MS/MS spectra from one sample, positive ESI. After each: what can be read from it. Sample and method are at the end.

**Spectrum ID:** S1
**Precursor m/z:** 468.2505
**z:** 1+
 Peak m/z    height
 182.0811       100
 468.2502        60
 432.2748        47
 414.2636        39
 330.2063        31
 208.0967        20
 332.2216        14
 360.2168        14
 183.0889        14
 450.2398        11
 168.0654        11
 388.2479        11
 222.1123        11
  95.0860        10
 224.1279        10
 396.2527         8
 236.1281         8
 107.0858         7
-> Neutral losses: H2O to 450.2398, HCl to 432.2748. Low-mass fragments fit 107.0858 C8H11+, 95.0860 C7H11+. RT = 403 s

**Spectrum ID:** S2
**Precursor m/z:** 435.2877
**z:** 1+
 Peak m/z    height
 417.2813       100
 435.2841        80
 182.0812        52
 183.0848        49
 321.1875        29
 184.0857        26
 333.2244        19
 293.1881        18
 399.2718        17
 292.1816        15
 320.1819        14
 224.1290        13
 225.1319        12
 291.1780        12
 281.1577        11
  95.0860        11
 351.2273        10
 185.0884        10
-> Low-mass fragments fit 95.0860 C7H11+. RT = 402 s

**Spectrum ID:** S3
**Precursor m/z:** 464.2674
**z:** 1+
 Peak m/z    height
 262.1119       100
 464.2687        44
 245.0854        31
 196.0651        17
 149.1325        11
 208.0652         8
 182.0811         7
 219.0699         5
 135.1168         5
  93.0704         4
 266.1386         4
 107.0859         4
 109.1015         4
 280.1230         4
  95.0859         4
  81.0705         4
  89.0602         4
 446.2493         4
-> Low-mass fragments fit 149.1325 C11H17+. Formula candidates: C22H42NO7S+ (score 0.23, explains 93%). RT = 401 s

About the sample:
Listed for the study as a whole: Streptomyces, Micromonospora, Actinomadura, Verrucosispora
Acquired on: Q Exactive
Run details: extract: ethyl acetate; medium: medium A1; material: bacterial culture crude extract; method: Q Exactive, C18, positive mode; strain: PTE-034; time: 7 days
Data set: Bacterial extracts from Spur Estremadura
Keywords: Spur Estremadura, Bacteria, Marine bacteria
MassIVE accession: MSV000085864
